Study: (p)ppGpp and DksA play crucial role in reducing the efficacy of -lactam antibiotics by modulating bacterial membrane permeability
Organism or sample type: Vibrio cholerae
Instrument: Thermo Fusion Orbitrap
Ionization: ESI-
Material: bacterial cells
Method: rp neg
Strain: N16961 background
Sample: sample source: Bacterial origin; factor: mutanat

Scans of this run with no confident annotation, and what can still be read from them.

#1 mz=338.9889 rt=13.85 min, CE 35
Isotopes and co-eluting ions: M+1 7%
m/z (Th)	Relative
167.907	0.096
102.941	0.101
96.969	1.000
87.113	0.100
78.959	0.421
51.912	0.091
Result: [M-H]- of C6H14O12P2; a weak lead is Glucose-1,6-diphosphate, O=P(O)(O)OCC1OC(OP(=O)(O)O)C(O)C(O)C1O or something close to it.
Peak formulas, by exact mass: 96.969: H2O4P- | 78.959: O3P-
Ranked candidates for C6H14O12P2 [M-H]-: Fosfructose, O=P(O)(O)OCC1OC(O)(COP(=O)(O)O)C(O)C1O: 0.30 | Fructose 2,6-bisphosphate, O=P(O)(O)OCC1OC(CO)(OP(=O)(O)O)C(O)C1O: 0.12 | Glucose-1,6-diphosphate, O=P(O)(O)OCC1OC(OP(=O)(O)O)C(O)C(O)C1O: 0.11 | 1,6-di-O-phosphono-fructose, O=C(COP(=O)(O)O)C(O)C(O)C(O)COP(=O)(O)O: 0.07 | not listed: 0.40

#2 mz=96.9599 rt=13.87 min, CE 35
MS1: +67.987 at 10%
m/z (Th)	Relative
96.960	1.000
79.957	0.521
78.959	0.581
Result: Likely inorganic or metal-containing ion. A better scan would help confirm this.

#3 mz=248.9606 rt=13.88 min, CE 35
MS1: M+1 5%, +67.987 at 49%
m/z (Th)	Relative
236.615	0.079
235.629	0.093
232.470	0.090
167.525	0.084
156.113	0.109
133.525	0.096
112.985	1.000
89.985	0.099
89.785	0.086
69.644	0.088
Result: Likely inorganic or metal-containing ion. A better scan would help confirm this.

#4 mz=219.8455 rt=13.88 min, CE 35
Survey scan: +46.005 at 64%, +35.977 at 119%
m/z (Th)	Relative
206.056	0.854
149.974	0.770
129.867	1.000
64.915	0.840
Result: Likely inorganic or metal-containing ion.

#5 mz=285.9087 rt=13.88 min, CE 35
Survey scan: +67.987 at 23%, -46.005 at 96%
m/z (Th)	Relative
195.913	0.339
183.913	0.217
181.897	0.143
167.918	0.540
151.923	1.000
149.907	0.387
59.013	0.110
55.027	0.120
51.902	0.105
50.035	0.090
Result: Likely inorganic or metal-containing ion.

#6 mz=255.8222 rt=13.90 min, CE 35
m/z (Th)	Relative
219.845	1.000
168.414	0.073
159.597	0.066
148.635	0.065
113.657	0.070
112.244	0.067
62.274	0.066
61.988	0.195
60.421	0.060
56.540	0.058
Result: Likely inorganic or metal-containing ion. A better scan would help confirm this.

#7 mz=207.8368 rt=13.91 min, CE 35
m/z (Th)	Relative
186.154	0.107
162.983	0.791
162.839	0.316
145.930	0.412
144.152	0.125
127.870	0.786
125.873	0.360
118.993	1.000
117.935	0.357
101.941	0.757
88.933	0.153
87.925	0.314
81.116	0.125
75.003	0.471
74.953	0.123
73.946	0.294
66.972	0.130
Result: Likely inorganic or metal-containing ion. The spectrum may be mixed.

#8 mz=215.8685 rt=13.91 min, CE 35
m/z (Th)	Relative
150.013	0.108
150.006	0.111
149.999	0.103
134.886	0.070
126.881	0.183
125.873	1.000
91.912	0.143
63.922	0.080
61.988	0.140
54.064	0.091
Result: Likely inorganic or metal-containing ion.

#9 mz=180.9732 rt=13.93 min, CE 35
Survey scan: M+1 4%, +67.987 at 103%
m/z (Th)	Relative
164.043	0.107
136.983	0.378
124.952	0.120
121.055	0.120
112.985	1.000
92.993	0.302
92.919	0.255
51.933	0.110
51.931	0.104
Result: Likely Trifluoroacetic acid, O=C(O)C(F)(F)F (C2HF3O2, [M-H+HCOONa]-). Another ion of the same compound would help confirm this.
Peak formulas, by exact mass: 136.983: C2HF3NaO2- (CO2 lost) | 112.985: C2F3O2- (CHNaO2 lost)

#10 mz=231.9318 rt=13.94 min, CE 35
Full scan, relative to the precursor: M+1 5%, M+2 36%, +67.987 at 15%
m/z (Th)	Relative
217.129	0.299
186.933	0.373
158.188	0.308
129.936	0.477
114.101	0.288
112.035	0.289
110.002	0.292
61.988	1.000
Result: Likely inorganic or metal-containing ion. A better scan would help confirm this.

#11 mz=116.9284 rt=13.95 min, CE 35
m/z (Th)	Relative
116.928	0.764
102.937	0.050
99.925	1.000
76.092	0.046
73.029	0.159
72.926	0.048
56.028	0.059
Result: Likely inorganic or metal-containing ion.

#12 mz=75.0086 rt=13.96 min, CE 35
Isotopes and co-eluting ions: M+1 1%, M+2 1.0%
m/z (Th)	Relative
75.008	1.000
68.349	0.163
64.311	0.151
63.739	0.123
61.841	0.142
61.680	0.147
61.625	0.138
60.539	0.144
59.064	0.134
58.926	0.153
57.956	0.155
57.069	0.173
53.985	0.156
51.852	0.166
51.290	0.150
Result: Likely inorganic or metal-containing ion.

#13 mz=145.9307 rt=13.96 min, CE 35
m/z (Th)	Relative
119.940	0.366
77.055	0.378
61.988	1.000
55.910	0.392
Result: Likely inorganic or metal-containing ion.

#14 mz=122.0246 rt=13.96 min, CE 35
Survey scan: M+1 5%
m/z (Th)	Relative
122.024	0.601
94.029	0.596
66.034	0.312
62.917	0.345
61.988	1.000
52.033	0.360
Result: Best ion formula, uncertain: C6H4NO2-. A better scan would help confirm this.

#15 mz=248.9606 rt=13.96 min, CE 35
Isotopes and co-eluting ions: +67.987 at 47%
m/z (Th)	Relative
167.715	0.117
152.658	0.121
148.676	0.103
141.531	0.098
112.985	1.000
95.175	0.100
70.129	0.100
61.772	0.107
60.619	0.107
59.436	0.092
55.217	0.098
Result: Likely inorganic or metal-containing ion. A better scan would help confirm this.
